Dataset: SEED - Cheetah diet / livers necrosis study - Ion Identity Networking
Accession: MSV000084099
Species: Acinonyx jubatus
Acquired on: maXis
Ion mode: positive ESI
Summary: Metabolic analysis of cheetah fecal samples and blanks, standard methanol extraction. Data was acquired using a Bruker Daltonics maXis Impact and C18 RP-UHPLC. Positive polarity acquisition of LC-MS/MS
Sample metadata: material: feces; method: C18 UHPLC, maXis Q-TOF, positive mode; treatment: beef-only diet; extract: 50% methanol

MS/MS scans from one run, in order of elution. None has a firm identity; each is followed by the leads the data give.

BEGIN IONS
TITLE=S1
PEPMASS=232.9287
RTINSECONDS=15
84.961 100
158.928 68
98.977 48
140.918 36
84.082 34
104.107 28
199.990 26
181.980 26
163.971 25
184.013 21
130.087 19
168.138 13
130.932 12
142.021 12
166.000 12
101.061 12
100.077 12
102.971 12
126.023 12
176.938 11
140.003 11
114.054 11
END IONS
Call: Likely inorganic or metal-containing ion. A better scan would help confirm this.

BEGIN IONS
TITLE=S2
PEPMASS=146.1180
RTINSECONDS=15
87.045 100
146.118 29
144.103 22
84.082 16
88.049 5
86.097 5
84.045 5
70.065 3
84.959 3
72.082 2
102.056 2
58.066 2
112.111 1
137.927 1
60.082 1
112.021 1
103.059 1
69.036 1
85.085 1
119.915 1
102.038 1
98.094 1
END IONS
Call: Tentatively Acetylcholine, CC(=O)OCC[N+](C)(C)C (C7H16NO2, [M]+).
Fragment ions: 84.045 C4H6NO+ loss of C3H10O; 84.082 C5H10N+ loss of C2H6O2; 86.097 C5H12N+ loss of C2H4O2; 87.045 C4H7O2+ loss of C3H9N; 146.118 precursor
Structure candidates for C7H16NO2 [M]+, most likely first: Acetylcholine, CC(=O)OCC[N+](C)(C)C (57%); Deoxycarnitine, C[N+](C)(C)CCCC(=O)O (9%); something else (34%)

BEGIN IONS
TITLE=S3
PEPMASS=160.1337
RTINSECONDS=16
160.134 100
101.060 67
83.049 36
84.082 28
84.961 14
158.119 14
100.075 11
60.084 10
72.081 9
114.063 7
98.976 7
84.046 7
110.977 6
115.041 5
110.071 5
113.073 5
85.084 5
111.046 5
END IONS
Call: Composition C8H18NO2+; not identified further. A better scan would help confirm this.
Fragment ions: 72.081 C4H10N+ loss of C4H8O2; 83.049 C5H7O+ loss of C3H11NO; 100.075 C5H10NO+ loss of C3H8O; 101.060 C5H9O2+ loss of C3H9N; 160.134 precursor

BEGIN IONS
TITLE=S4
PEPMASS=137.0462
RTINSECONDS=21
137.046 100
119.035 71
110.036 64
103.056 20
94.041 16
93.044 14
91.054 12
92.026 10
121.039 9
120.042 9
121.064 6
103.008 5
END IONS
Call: Likely Hypoxanthine, Oc1ncnc2nc[nH]c12 (C5H4N4O, [M+H]+).
Fragment ions: 94.041 C4H4N3+ loss of HNCO; 110.036 C4H4N3O+ loss of HCN; 119.035 C5H3N4+ loss of H2O; 137.046 precursor
Structure candidates for C5H4N4O [M+H]+, most likely first: Hypoxanthine, Oc1ncnc2nc[nH]c12 (80%); Allopurinol, Oc1ncnc2n[nH]cc12 (5%); something else (15%)

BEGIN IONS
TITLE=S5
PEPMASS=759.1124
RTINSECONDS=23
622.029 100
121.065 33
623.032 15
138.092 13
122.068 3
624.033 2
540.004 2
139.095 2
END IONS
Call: Small ions: 138.092 C8H12NO+, 121.065 C8H9O+.

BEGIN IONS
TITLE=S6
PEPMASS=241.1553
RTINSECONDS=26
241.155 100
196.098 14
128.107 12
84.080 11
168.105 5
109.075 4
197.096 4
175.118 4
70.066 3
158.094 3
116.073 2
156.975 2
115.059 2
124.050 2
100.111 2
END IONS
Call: Composition C12H21N2O3+; not identified further. A better scan would help confirm this.
Fragment ions: 70.066 C4H8N+; 84.080 C5H10N+; 128.107 C7H14NO+; 196.098 C10H14NO3+ loss of C2H7N; 241.155 precursor

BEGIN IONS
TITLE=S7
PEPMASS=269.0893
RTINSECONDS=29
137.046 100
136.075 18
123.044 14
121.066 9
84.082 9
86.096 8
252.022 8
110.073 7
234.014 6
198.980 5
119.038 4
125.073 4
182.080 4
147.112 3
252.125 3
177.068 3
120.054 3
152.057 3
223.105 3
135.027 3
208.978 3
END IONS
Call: Likely Inosine, O=c1nc[nH]c2c1ncn2C1OC(CO)C(O)C1O (C10H12N4O5, [M+H]+). Likely class: Purine nucleosides. A better scan would help confirm this.
Fragment ions: 121.066 C8H9O+; 123.044 C7H7O2+; 137.046 C5H5N4O+
Structure candidates for C10H12N4O5 [M+H]+, most likely first: Inosine, O=c1nc[nH]c2c1ncn2C1OC(CO)C(O)C1O (74%); Allopurinol riboside, OCC1OC(n2ncc3c(O)ncnc32)C(O)C1O (3%); something else (23%)

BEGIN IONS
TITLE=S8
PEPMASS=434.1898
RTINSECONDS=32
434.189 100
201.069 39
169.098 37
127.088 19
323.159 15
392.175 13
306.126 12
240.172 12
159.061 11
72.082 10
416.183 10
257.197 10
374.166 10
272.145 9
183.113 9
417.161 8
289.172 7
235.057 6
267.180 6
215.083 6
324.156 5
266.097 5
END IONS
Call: Ion C17H32N5O4S2+, likely [M+H]+ of C17H31N5O4S2; structure open. Likely class: Carboxylic acids and derivatives.
Fragment ions: 72.082 C4H10N+; 127.088 C6H11N2O+; 169.098 C8H13N2O2+; 183.113 C9H15N2O2+; 201.069 C6H11N5OS+•; 235.057 C8H15N2O2S2+; 240.172 C12H22N3O2+; 257.197 C12H25N4O2+; 266.097 C12H16N3O2S+; 323.159 C12H27N4O2S2+; 324.156 C16H26N3S2+; 434.189 precursor

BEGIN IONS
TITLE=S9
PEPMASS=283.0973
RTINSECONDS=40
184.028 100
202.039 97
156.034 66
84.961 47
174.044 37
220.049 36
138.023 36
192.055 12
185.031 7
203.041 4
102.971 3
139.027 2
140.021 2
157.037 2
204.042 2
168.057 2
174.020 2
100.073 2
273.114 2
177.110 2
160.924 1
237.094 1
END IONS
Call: Probably not a sample metabolite as such: calcium adduct ion, CaC11H19N2O4+.

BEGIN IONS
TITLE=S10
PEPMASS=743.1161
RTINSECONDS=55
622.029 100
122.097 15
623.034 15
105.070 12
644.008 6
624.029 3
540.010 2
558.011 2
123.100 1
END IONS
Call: Small ions: 122.097 C8H12N+, 105.070 C8H9+.

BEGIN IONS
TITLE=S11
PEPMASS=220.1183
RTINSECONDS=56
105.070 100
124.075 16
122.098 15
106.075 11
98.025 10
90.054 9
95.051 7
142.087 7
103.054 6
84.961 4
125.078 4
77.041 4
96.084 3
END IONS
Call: Likely pantothenic acid, CC(C)(CO)C(O)C(=O)NCCC(=O)O (C9H17NO5, [M+H]+). Likely class: Organooxygen compounds.
Fragment ions: 90.054 C3H8NO2+; 98.025 C4H4NO2+; 103.054 C8H7+; 105.070 C8H9+; 122.098 C8H12N+ loss of CH6O5; 124.075 C7H10NO+ loss of C2H8O4; 142.087 C7H12NO2+ loss of C2H6O3
Structure candidates for C9H17NO5 [M+H]+, most likely first: pantothenic acid, CC(C)(CO)C(O)C(=O)NCCC(=O)O (78%); something else (22%)

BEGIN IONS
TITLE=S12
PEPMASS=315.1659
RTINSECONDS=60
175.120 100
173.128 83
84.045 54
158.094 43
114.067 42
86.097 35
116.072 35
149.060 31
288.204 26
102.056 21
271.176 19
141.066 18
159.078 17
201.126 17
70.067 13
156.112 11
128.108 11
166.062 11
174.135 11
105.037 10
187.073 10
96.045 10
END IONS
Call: Mass differences fit CO2 to 271.176. Ranked ion formulas (unconfirmed): C13H23N4O5+ (78% of fragment height). Top candidate: [M+H]+ of C13H22N4O5. Under C13H23N4O5+: fragments: 271.176 C12H23N4O3+, 175.120 C6H15N4O2+, 173.128 C8H17N2O2+, 166.062 C7H8N3O2+, 159.078 C6H11N2O3+, 158.094 C6H12N3O2+, 149.060 C9H9O2+, 141.066 C6H9N2O2+, 128.108 C7H14NO+, 116.072 C5H10NO2+, 114.067 C4H8N3O+, 102.056 C4H8NO2+, 96.045 C5H6NO+, 86.097 C5H12N+, 84.045 C4H6NO+.

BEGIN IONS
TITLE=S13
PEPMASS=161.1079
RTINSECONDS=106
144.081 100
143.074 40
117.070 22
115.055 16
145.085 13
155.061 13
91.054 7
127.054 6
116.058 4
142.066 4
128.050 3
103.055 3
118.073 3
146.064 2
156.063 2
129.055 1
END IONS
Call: Likely Tryptamine, NCCc1c[nH]c2ccccc12 (C10H12N2, [M+H]+). Likely class: Indoles and derivatives.
Fragment ions: 91.054 C7H7+ loss of C3H6N2; 115.055 C9H7+ loss of CH6N2; 117.070 C9H9+ loss of CH4N2; 143.074 C10H9N+•; 144.081 C10H10N+ loss of NH3
Structure candidates for C10H12N2 [M+H]+, most likely first: Tryptamine, NCCc1c[nH]c2ccccc12 (83%); something else (17%)

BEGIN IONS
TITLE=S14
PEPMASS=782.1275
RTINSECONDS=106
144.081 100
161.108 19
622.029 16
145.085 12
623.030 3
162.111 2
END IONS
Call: Small ions: 161.108 C10H13N2+, 144.081 C10H10N+.

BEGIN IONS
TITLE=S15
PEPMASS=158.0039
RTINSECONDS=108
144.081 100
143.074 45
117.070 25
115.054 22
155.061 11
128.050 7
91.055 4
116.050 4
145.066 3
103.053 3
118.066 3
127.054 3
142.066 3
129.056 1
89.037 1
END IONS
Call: Not annotated.

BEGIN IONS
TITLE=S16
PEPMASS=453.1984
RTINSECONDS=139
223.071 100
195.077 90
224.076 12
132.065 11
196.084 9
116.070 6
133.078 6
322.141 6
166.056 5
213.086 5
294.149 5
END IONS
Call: Best ion formula, uncertain: C20H29N4O8+.
Fragment ions: 116.070 C5H10NO2+; 132.065 C5H10NO3+; 195.077 C9H11N2O3+; 223.071 C10H11N2O4+; 322.141 C15H20N3O5+

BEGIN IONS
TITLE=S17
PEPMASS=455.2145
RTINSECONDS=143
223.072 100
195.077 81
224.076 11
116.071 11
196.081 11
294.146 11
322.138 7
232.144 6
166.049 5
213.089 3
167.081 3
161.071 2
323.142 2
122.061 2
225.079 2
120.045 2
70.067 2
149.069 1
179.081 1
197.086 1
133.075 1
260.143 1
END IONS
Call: Best ion formula, uncertain: C20H31N4O8+. The call may need more than this one scan.
Fragment ions: 116.071 C5H10NO2+; 195.077 C9H11N2O3+; 223.072 C10H11N2O4+; 232.144 C13H18N3O+; 294.146 C14H20N3O4+

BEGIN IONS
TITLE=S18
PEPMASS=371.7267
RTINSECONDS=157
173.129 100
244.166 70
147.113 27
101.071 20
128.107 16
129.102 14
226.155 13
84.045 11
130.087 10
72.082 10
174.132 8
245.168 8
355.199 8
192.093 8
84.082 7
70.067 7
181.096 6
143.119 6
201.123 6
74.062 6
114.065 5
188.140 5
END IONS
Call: Small ions: 147.113 C6H15N2O2+, 143.119 C7H15N2O+, 130.087 C6H12NO2+, 101.071 C4H9N2O+, 84.082 C5H10N+, 84.045 C4H6NO+, 72.082 C4H10N+.

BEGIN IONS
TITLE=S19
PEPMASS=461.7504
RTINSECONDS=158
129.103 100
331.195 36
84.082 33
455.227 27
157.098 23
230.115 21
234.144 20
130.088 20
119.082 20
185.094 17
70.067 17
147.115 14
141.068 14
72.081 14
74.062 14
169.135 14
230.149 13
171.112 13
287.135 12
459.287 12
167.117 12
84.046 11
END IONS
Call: Small ions: 169.135 C9H17N2O+, 129.103 C6H13N2O+, 84.082 C5H10N+, 84.046 C4H6NO+, 72.081 C4H10N+. Often a marker: 84.082 (lysine or pipecolate immonium); isomers are possible.

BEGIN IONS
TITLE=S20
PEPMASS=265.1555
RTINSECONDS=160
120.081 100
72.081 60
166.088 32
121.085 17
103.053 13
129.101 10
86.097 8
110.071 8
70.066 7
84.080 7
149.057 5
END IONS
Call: Ion C14H21N2O3+, likely [M+H]+ of C14H20N2O3; structure open. Likely class: Carboxylic acids and derivatives.
Fragment ions: 70.066 C4H8N+; 72.081 C4H10N+; 84.080 C5H10N+; 86.097 C5H12N+; 120.081 C8H10N+
Structure candidates for C14H20N2O3 [M+H]+, most likely first: Valylphenylalanine, CC(C)C(N)C(=O)NC(Cc1ccccc1)C(=O)O (10%); something else (90%)

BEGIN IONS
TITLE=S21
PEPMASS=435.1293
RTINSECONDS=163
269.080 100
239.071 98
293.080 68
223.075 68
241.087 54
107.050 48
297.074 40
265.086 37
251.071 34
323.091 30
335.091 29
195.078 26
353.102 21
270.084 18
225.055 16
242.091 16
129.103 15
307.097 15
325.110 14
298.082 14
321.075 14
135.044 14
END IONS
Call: Small ions: 129.103 C6H13N2O+, 107.050 C7H7O+.

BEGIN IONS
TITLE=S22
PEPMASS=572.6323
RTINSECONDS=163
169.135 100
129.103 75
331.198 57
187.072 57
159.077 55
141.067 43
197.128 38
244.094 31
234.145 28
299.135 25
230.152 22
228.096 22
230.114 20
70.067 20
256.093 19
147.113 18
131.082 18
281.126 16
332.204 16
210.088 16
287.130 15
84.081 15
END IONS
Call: Small ions: 169.135 C9H17N2O+, 159.077 C6H11N2O3+, 147.113 C6H15N2O2+, 131.082 C5H11N2O2+, 129.103 C6H13N2O+, 84.081 C5H10N+.
